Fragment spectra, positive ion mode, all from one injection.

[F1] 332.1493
149.059 (100.0) (C9H9O2+ loss of C9H13NO3)
105.034 (23.0) (C7H5O+)
150.063 (11.8)
106.037 (3.1)
What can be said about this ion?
Likely Diethylene glycol dibenzoate, O=C(OCCOCCOC(=O)c1ccccc1)c1ccccc1 or a close isomer (C18H18O5, [M+NH4]+). Class: Benzene and substituted derivatives. (p = 0.89). It comes off at 2.6 min.
Ranked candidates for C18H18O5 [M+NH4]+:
- Diethylene glycol dibenzoate, O=C(OCCOCCOC(=O)c1ccccc1)c1ccccc1 (49%)
- not listed (51%)

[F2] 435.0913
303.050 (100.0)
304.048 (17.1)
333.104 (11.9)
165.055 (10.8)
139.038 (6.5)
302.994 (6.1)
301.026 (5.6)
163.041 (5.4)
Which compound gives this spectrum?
Neutral losses: C5H8O4 to 303.050. Candidate ion formulas, none certain: C14H20N4O10P+, score 0.27. It comes off at 2.6 min.

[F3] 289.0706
139.039 (100.0) (C7H7O3+ loss of C8H6O3)
263.007 (22.8)
163.037 (14.5)
153.019 (12.0) (C7H5O4+ loss of C8H8O2)
244.996 (10.8)
201.007 (6.9)
151.037 (6.5)
205.051 (6.4)
140.043 (6.3)
121.029 (5.3) (C7H5O2+ loss of C8H8O4)
Identity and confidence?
Tentatively Dihydrokaempferol, O=C1c2c(O)cc(O)cc2OC(c2ccc(O)cc2)C1O (C15H12O6, [M+H]+). Class: Flavonoids. A better scan would help confirm this. (p = 0.69). It comes off at 3.3 min.
Ranked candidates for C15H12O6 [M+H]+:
- Dihydrokaempferol, O=C1c2c(O)cc(O)cc2OC(c2ccc(O)cc2)C1O (69%)
- not listed (31%)

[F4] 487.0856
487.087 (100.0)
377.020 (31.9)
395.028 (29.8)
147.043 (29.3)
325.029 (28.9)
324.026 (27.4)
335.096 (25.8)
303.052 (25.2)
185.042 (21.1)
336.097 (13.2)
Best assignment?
Composition C21H20NaO12+; not identified further. It comes off at 3.8 min.

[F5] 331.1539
149.060 (100.0) (C9H9O2+ loss of C10H14O3)
105.034 (20.4) (C7H5O+)
137.058 (11.1)
150.063 (11.0)
135.116 (4.9)
151.080 (4.4)
253.086 (3.9)
165.057 (3.6)
106.037 (3.3)
Best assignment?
Ion formula probably C19H23O5+. The call may need more than this one scan. (p = 0.66). It comes off at 4.0 min.

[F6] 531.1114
531.111 (100.0) (C23H24NaO13+ (precursor))
369.059 (35.4) (C17H14NaO8+ loss of C6H10O5)
368.050 (29.3) (C17H13NaO8+•)
439.057 (21.1)
185.039 (17.0)
347.076 (13.7) (C17H15O8+ loss of C6H9NaO5)
153.018 (10.5) (C7H5O4+)
311.114 (9.8) (C15H19O7+)
370.063 (9.1)
421.052 (9.0)
Best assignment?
Likely Syringetin-3-O-glucoside, COc1cc(-c2oc3cc(O)cc(O)c3c(=O)c2OC2OC(CO)C(O)C(O)C2O)cc(OC)c1O or a close isomer (C23H24O13, [M+Na]+). Class: Flavonoids. (p = 0.78). It comes off at 4.1 min.

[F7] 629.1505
269.045 (100.0) (C15H9O5+)
139.039 (62.5) (C7H7O3+)
281.045 (51.3) (C16H9O5+)
419.078 (30.5) (C23H15O8+)
271.059 (24.4)
241.048 (18.3)
270.048 (15.6)
391.082 (12.7) (C22H15O7+)
491.115 (11.5)
282.048 (9.7)
What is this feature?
Tentatively O=C(C=Cc1cc(O)c(O)c2c(=O)c(O)cc(C3Oc4cc(O)cc(O)c4CC3O)cc12)OC1CC(O)(C(=O)O)CC(O)C1O or a related isomer (C30H28O15, [M+H]+). (p = 0.50). It comes off at 4.3 min.
Ranked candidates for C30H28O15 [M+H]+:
- O=C(C=Cc1cc(O)c(O)c2c(=O)c(O)cc(C3Oc4cc(O)cc(O)c4CC3O)cc12)OC1CC(O)(C(=O)O)CC(O)C1O (21%)
- not listed (79%)

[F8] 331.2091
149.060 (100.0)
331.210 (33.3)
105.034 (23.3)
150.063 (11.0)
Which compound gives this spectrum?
No annotation. It comes off at 4.3 min.

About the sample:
Source given for the study: food metagenome
Mass spectrometer: maXis
Sample: extract: ethanol extraction; method: C18 RP-UHPLC, positive mode, Bruker maXis Impact; material: blueberry kombucha (homemade); beverage category: kombucha
Data set: GFOP beverage
Keywords: food, beverage
